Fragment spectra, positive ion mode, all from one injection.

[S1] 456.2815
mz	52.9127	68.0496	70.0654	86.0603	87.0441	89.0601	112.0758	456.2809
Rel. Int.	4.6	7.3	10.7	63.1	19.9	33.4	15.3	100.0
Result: By mass alone: 112.0758 C6H10NO+, 89.0601 C4H9O2+, 87.0441 C4H7O2+, 86.0603 C4H8NO+, 70.0654 C4H8N+, 68.0496 C4H6N+. Ranked ion formulas (unconfirmed): C20H42NO10+ (93% of fragment height). RT 2.4 min.

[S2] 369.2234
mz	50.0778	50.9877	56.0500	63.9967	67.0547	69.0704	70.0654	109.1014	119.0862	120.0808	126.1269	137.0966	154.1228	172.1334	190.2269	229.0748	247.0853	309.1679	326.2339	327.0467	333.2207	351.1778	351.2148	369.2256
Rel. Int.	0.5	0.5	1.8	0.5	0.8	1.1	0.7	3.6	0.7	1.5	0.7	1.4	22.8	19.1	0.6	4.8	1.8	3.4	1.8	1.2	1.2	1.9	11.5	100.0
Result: Tentative composition C18H34NaO6+. A better scan would help confirm this. RT 2.4 min.

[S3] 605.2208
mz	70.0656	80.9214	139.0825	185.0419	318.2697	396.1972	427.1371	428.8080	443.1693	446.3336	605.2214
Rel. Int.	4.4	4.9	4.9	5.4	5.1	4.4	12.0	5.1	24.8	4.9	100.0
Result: Precursor loses C6H10O5 to 443.1693. By mass alone: 70.0656 C4H8N+. RT 2.4 min.

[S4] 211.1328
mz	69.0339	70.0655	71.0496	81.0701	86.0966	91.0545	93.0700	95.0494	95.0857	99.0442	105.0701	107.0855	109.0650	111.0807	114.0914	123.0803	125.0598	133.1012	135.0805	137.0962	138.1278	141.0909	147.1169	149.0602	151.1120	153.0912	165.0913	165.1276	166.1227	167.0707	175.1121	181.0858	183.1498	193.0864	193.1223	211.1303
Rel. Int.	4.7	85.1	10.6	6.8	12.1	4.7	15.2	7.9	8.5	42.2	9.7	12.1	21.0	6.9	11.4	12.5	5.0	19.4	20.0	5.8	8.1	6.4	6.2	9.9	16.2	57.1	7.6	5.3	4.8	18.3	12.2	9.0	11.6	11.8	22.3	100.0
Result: Precursor loses H2O to 193.1223, 2 H2O to 175.1121, C2H4O2 to 151.1120. By mass alone: 167.0707 C9H11O3+, 166.1227 C10H16NO+, 165.1276 C11H17O+, 151.1120 C10H15O+, 147.1169 C11H15+, 141.0909 C8H13O2+, 138.1278 C9H16N+, 137.0962 C9H13O+, 135.0805 C9H11O+, 133.1012 C10H13+, 125.0598 C7H9O2+, 123.0803 C8H11O+, 111.0807 C7H11O+, 109.0650 C7H9O+, 107.0855 C8H11+, 105.0701 C8H9+, 99.0442 C5H7O2+, 95.0857 C7H11+, 95.0494 C6H7O+, 93.0700 C7H9+, 91.0545 C7H7+, 86.0966 C5H12N+, 81.0701 C6H9+, 71.0496 C4H7O+, 69.0339 C4H5O+. RT 2.4 min.

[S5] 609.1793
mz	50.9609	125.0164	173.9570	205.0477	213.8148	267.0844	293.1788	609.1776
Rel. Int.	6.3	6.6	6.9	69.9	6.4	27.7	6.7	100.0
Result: Tentative composition C26H34NaO15+. RT 2.4 min.
Assigned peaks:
- 205.0477 C9H10NaO4+
- 267.0844 C11H16NaO6+
- 609.1776 C26H34NaO15+ (precursor)

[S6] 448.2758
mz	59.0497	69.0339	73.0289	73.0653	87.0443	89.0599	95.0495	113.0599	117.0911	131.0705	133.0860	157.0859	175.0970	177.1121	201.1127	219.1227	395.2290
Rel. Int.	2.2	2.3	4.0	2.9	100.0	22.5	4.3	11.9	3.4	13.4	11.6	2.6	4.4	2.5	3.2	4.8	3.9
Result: Tentative composition C18H42NO11+. RT 2.3 min.
Assigned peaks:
- 73.0289 C3H5O2+
- 87.0443 C4H7O2+
- 89.0599 C4H9O2+
- 95.0495 C6H7O+
- 113.0599 C6H9O2+
- 131.0705 C6H11O3+
- 133.0860 C6H13O3+
- 175.0970 C8H15O4+
- 219.1227 C10H19O5+

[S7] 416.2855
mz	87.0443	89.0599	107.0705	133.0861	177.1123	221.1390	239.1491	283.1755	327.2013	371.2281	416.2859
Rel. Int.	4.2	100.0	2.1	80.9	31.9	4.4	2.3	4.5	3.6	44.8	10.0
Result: Ion C18H42NO9+, likely [M+NH4]+ of C18H38O9; structure open. Class: Organooxygen compounds. RT 2.3 min.
Chance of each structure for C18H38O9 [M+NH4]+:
- 3,6,9,12,15,18,21,24-octaoxahexacosan-1-ol, CCOCCOCCOCCOCCOCCOCCOCCOCCO, p=0.41
- not listed, p=0.59
Assigned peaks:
- 87.0443 C4H7O2+
- 89.0599 C4H9O2+
- 133.0861 C6H13O3+
- 177.1123 C8H17O4+
- 221.1390 C10H21O5+ (loss of C8H21NO4)
- 283.1755 C12H27O7+ (loss of C6H15NO2)
- 371.2281 C16H35O9+ (loss of C2H7N)
- 416.2859 C18H42NO9+ (precursor)

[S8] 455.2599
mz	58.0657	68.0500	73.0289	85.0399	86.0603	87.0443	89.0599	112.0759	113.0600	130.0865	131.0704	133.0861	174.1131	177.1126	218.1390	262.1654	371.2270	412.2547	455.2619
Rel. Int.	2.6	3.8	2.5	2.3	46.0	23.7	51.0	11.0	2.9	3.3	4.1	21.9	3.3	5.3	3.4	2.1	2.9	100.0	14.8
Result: Precursor loses HNCO to 412.2547. By mass alone: 133.0861 C6H13O3+, 112.0759 C6H10NO+, 89.0599 C4H9O2+, 87.0443 C4H7O2+, 86.0603 C4H8NO+. Ranked ion formulas (unconfirmed): C19H39N2O10+ (98% of fragment height). RT 2.3 min.

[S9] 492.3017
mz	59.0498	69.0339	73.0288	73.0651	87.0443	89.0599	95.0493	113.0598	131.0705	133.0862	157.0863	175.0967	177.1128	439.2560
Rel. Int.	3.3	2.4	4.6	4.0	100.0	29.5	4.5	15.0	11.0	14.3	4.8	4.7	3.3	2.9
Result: [M+NH4]+ of C20H42O12; a weak lead is OCCOCCOCCOCCOCCOOCCOCCOCCOCCOCCO or something close to it. Class: Organooxygen compounds. RT 2.5 min.
Chance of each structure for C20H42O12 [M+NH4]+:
- OCCOCCOCCOCCOCCOOCCOCCOCCOCCOCCO, p=0.20
- not listed, p=0.80
Assigned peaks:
- 73.0288 C3H5O2+
- 73.0651 C4H9O+
- 87.0443 C4H7O2+
- 89.0599 C4H9O2+
- 95.0493 C6H7O+
- 113.0598 C6H9O2+
- 131.0705 C6H11O3+
- 133.0862 C6H13O3+
- 157.0863 C8H13O3+
- 175.0967 C8H15O4+

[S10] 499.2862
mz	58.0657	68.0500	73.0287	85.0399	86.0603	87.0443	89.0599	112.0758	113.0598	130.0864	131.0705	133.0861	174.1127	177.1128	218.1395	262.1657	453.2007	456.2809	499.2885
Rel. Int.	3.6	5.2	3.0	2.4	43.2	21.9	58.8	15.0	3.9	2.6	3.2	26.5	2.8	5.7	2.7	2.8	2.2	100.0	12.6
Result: Precursor loses HNCO to 456.2809. By mass alone: 133.0861 C6H13O3+, 112.0758 C6H10NO+, 89.0599 C4H9O2+, 87.0443 C4H7O2+, 86.0603 C4H8NO+, 68.0500 C4H6N+. Ranked ion formulas (unconfirmed): C21H43N2O11+ (95% of fragment height). RT 2.4 min.

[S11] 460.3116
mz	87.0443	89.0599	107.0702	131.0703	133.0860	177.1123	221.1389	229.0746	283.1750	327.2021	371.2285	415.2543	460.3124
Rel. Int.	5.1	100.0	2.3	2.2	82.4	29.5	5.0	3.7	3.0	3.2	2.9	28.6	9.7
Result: Tentatively PEG-10EO, CCOCCOCCOCCOCCOCCOCCOCCOCCOCCO (C20H42O10, [M+NH4]+). Class: Organooxygen compounds. RT 2.5 min.
Chance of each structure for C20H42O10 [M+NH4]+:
- PEG-10EO, CCOCCOCCOCCOCCOCCOCCOCCOCCOCCO, p=0.55
- not listed, p=0.45
Assigned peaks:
- 87.0443 C4H7O2+
- 89.0599 C4H9O2+
- 133.0860 C6H13O3+
- 177.1123 C8H17O4+
- 221.1389 C10H21O5+
- 415.2543 C18H39O10+ (loss of C2H7N)
- 460.3124 C20H46NO10+ (precursor)

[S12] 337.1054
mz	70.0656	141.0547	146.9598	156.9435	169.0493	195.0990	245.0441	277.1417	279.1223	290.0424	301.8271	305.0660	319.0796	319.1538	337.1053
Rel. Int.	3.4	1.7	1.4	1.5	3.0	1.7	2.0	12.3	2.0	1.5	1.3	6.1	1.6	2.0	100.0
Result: By mass alone: 141.0547 C7H9O3+, 70.0656 C4H8N+. RT 2.4 min.

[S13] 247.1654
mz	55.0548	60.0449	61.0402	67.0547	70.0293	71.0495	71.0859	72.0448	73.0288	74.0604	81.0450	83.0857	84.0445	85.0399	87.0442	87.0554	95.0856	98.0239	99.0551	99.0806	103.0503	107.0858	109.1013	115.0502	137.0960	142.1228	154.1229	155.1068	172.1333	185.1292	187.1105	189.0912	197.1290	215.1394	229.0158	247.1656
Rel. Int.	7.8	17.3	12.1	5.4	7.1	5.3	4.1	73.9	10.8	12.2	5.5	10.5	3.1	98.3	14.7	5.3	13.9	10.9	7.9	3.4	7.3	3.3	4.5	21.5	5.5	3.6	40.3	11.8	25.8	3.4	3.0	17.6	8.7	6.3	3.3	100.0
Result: Tentative composition C11H23N2O4+. A better scan would help confirm this. RT 2.5 min.
Assigned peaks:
- 55.0548 C4H7+ (loss of C7H16N2O4)
- 60.0449 C2H6NO+ (loss of C9H17NO3)
- 67.0547 C5H7+ (loss of C6H16N2O4)
- 70.0293 C3H4NO+ (loss of C8H19NO3)
- 71.0495 C4H7O+ (loss of C7H16N2O3)
- 71.0859 C5H11+ (loss of C6H12N2O4)
- 72.0448 C3H6NO+ (loss of C8H17NO3)
- 73.0288 C3H5O2+ (loss of C8H18N2O2)
- 74.0604 C3H8NO+ (loss of C8H15NO3)
- 81.0450 C4H5N2+ (loss of C7H18O4)
- 83.0857 C6H11+ (loss of C5H12N2O4)
- 85.0399 C3H5N2O+ (loss of C8H18O3)
- 87.0554 C3H7N2O+ (loss of C8H16O3)
- 95.0856 C7H11+ (loss of C4H12N2O4)
- 98.0239 C4H4NO2+ (loss of C7H19NO2)
- 99.0551 C4H7N2O+ (loss of C7H16O3)
- 103.0503 C3H7N2O2+ (loss of C8H16O2)
- 109.1013 C8H13+ (loss of C3H10N2O4)
- 115.0502 C4H7N2O2+ (loss of C7H16O2)
- 137.0960 C9H13O+ (loss of C2H10N2O3)
- 154.1229 C9H16NO+ (loss of C2H7NO3)
- 155.1068 C9H15O2+ (loss of C2H8N2O2)
- 172.1333 C9H18NO2+ (loss of C2H5NO2)
- 197.1290 C10H17N2O2+ (loss of CH6O2)
- 215.1394 C10H19N2O3+ (loss of CH4O)
- 247.1656 C11H23N2O4+ (precursor)

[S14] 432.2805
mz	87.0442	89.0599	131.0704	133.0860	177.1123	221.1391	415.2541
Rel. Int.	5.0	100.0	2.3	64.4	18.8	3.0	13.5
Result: [M+NH4]+ of C18H38O10, probably Nonaethylene glycol, OCCOCCOCCOCCOCCOCCOCCOCCOCCO. Class: Organooxygen compounds. RT 2.5 min.
Chance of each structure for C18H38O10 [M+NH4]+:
- Nonaethylene glycol, OCCOCCOCCOCCOCCOCCOCCOCCOCCO, p=0.88
- not listed, p=0.12
Assigned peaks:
- 87.0442 C4H7O2+
- 89.0599 C4H9O2+
- 133.0860 C6H13O3+
- 177.1123 C8H17O4+
- 415.2541 C18H39O10+ (loss of NH3)

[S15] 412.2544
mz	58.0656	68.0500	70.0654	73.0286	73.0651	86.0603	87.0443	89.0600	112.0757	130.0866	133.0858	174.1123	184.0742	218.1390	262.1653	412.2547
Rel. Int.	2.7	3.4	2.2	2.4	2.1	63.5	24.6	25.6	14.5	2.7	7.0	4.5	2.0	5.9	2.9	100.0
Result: Tentative composition C18H38NO9+. Another ion of the same compound would help confirm this. RT 2.3 min.
Assigned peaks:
- 58.0656 C3H8N+
- 68.0500 C4H6N+
- 86.0603 C4H8NO+
- 87.0443 C4H7O2+
- 89.0600 C4H9O2+
- 112.0757 C6H10NO+
- 130.0866 C6H12NO2+
- 133.0858 C6H13O3+
- 174.1123 C8H16NO3+
- 218.1390 C10H20NO4+ (loss of C8H18O5)
- 262.1653 C12H24NO5+ (loss of C6H14O4)
- 412.2547 C18H38NO9+ (precursor)

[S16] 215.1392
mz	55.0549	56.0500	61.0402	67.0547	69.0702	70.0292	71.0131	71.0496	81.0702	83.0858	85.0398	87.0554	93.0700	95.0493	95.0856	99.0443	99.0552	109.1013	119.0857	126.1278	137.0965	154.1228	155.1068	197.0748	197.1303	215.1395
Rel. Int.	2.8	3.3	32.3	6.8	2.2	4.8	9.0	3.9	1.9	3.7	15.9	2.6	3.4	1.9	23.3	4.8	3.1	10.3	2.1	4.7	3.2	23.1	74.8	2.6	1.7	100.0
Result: Tentatively Dethiobiotin, CC1NC(=O)NC1CCCCCC(=O)O (C10H18N2O3, [M+H]+). RT 2.4 min.
Chance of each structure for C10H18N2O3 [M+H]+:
- Dethiobiotin, CC1NC(=O)NC1CCCCCC(=O)O, p=0.59
- not listed, p=0.41
Assigned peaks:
- 56.0500 C3H6N+ (loss of C7H13NO3)
- 67.0547 C5H7+ (loss of C5H12N2O3)
- 70.0292 C3H4NO+ (loss of C7H15NO2)
- 71.0131 C3H3O2+ (loss of C7H16N2O)
- 71.0496 C4H7O+ (loss of C6H12N2O2)
- 83.0858 C6H11+ (loss of C4H8N2O3)
- 85.0398 C3H5N2O+ (loss of C7H14O2)
- 93.0700 C7H9+ (loss of C3H10N2O3)
- 95.0856 C7H11+ (loss of C3H8N2O3)
- 99.0443 C5H7O2+ (loss of C5H12N2O)
- 99.0552 C4H7N2O+ (loss of C6H12O2)
- 109.1013 C8H13+ (loss of C2H6N2O3)
- 126.1278 C8H16N+ (loss of C2H3NO3)
- 137.0965 C9H13O+ (loss of CH6N2O2)
- 154.1228 C9H16NO+ (loss of CH3NO2)
- 155.1068 C9H15O2+ (loss of CH4N2O)
- 215.1395 C10H19N2O3+ (precursor)

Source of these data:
Source: Homo sapiens
Mass spectrometer: Q Exactive
Clinical group: Staphylococcus aureus device infection
Treatment: bacteriophage therapy with antibiotics
Method: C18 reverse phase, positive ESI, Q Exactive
Extract: methanol-water (4:1)
Time: day 11
Material: saliva swab
Title: Bacteriophage
